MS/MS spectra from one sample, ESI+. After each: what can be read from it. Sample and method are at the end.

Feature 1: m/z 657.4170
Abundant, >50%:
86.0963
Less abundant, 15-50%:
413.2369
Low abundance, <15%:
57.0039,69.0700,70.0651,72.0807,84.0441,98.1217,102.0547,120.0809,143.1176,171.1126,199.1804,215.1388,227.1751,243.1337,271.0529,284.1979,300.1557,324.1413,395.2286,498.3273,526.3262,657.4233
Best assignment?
Small ions: 171.1126 C8H15N2O2+, 143.1176 C7H15N2O+, 120.0809 C8H10N+, 102.0547 C4H8NO2+, 86.0963 C5H12N+, 70.0651 C4H8N+. Possible markers: 86.0963 (leucine or isoleucine immonium). Tentative formulas, best first: C31H57N6O9+ 0.46. Retention time: 4.8 min.

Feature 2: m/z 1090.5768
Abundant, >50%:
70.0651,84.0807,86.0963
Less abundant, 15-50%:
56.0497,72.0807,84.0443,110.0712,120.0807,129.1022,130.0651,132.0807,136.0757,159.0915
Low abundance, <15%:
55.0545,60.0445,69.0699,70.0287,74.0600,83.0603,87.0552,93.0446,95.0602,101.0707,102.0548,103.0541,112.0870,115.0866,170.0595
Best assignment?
Small ions: 159.0915 C10H11N2+, 136.0757 C8H10NO+, 132.0807 C9H10N+, 130.0651 C9H8N+, 129.1022 C6H13N2O+, 120.0807 C8H10N+, 112.0870 C5H10N3+, 110.0712 C5H8N3+, 103.0541 C8H7+, 102.0548 C4H8NO2+, 93.0446 C5H5N2+, 87.0552 C3H7N2O+, 86.0963 C5H12N+, 84.0807 C5H10N+, 84.0443 C4H6NO+, 83.0603 C4H7N2+, 74.0600 C3H8NO+, 72.0807 C4H10N+, 70.0651 C4H8N+, 69.0699 C5H9+, 60.0445 C2H6NO+, 56.0497 C3H6N+, 55.0545 C4H7+. Possible markers: 159.0915 (tryptophan immonium), 136.0757 (tyrosine immonium), 130.0651 (indole methylene). Retention time: 4.8 min.

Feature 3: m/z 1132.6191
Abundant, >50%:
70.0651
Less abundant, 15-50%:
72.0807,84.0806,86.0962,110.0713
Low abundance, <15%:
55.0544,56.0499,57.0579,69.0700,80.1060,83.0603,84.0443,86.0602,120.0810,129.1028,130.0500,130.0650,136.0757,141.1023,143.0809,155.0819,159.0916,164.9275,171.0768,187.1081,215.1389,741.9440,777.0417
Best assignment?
Small ions: 171.0768 C7H11N2O3+, 159.0916 C10H11N2+, 155.0819 C7H11N2O2+, 141.1023 C7H13N2O+, 120.0810 C8H10N+, 110.0713 C5H8N3+, 86.0962 C5H12N+, 86.0602 C4H8NO+, 84.0806 C5H10N+, 84.0443 C4H6NO+, 72.0807 C4H10N+, 70.0651 C4H8N+, 56.0499 C3H6N+. Possible markers: 110.0713 (histidine immonium), 86.0962 (leucine or isoleucine immonium), 84.0806 (lysine or pipecolate immonium). Retention time: 4.8 min.

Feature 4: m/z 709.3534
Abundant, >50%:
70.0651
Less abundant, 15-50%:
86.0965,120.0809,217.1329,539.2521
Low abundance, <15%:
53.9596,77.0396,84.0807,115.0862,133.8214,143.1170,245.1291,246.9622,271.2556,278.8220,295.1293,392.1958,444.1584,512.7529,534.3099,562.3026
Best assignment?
Likely formula C36H48N6O9 ([M+H]+, ion C36H49N6O9+). Retention time: 4.8 min.
Peak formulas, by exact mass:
m/z 70.0651 C4H8N+
m/z 84.0807 C5H10N+
m/z 86.0965 C5H12N+
m/z 120.0809 C8H10N+
m/z 143.1170 C7H15N2O+
m/z 217.1329 C13H17N2O+
m/z 245.1291 C14H17N2O2+
m/z 392.1958 C23H26N3O3+
m/z 539.2521 C33H35N2O5+

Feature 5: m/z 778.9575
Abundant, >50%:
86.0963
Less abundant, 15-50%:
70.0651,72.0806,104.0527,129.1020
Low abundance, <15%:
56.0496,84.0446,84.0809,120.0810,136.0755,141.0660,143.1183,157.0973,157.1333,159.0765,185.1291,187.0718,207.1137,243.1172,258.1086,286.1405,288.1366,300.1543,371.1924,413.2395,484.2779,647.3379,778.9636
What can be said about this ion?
Small ions: 143.1183 C7H15N2O+, 141.0660 C6H9N2O2+, 136.0755 C8H10NO+, 129.1020 C6H13N2O+, 120.0810 C8H10N+, 86.0963 C5H12N+, 84.0809 C5H10N+, 72.0806 C4H10N+, 70.0651 C4H8N+, 56.0496 C3H6N+. Possible markers: 86.0963 (leucine or isoleucine immonium), 70.0651 (proline immonium). Retention time: 4.8 min.

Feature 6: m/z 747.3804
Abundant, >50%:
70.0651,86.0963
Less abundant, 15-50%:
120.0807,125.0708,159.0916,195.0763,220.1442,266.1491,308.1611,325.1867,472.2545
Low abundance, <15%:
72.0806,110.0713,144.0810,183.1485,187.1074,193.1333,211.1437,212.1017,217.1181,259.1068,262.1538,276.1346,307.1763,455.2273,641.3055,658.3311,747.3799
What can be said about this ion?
Likely formula C38H50N8O8 ([M+H]+, ion C38H51N8O8+). Retention time: 4.8 min.
Peak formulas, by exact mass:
m/z 70.0651 C4H8N+
m/z 72.0806 C4H10N+
m/z 86.0963 C5H12N+
m/z 120.0807 C8H10N+
m/z 125.0708 C6H9N2O+
m/z 159.0916 C10H11N2+
m/z 183.1485 C10H19N2O+
m/z 187.1074 C8H15N2O3+
m/z 195.0763 C9H11N2O3+
m/z 211.1437 C11H19N2O2+
m/z 212.1017 C7H12N6O2+•
m/z 217.1181 C9H17N2O4+
m/z 220.1442 C12H18N3O+
m/z 259.1068 C14H15N2O3+
m/z 262.1538 C14H20N3O2+
m/z 266.1491 C13H20N3O3+
m/z 276.1346 C14H18N3O3+
m/z 307.1763 C15H23N4O3+
m/z 325.1867 C15H25N4O4+
m/z 472.2545 C24H34N5O5+
m/z 747.3799 C38H51N8O8+ precursor

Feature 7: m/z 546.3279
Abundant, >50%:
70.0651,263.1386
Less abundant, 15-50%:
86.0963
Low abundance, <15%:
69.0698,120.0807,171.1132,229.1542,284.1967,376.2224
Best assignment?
Ion formula probably C28H44N5O6+. Retention time: 4.8 min.
Peak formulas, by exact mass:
m/z 70.0651 C4H8N+
m/z 86.0963 C5H12N+
m/z 120.0807 C8H10N+
m/z 263.1386 C14H19N2O3+

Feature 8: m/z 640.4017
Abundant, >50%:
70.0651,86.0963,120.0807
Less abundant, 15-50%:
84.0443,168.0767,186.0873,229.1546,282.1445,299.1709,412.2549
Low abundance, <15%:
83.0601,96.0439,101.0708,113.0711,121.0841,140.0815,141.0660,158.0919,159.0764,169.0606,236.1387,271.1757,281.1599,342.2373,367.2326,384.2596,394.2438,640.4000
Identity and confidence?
Likely formula C30H53N7O8 ([M+H]+, ion C30H54N7O8+). Retention time: 4.8 min.
Peak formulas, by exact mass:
m/z 70.0651 C4H8N+
m/z 83.0601 C4H7N2+
m/z 84.0443 C4H6NO+
m/z 86.0963 C5H12N+
m/z 96.0439 C5H6NO+
m/z 101.0708 C4H9N2O+
m/z 113.0711 C5H9N2O+
m/z 120.0807 C8H10N+
m/z 140.0815 C6H10N3O+
m/z 141.0660 C6H9N2O2+
m/z 158.0919 C6H12N3O2+
m/z 159.0764 C6H11N2O3+
m/z 168.0767 C7H10N3O2+
m/z 169.0606 C7H9N2O3+
m/z 186.0873 C7H12N3O3+
m/z 229.1546 C11H21N2O3+
m/z 236.1387 C12H18N3O2+
m/z 271.1757 C12H23N4O3+
m/z 282.1445 C13H20N3O4+
m/z 299.1709 C13H23N4O4+
m/z 412.2549 C19H34N5O5+
m/z 640.4000 C30H54N7O8+ precursor

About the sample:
Organism: Mus musculus
MS platform: Q Exactive
This injection: genotype: wild type; extract: 70% methanol; material: duodenum
Project: BAAT knockout mouse metabolome
Accession: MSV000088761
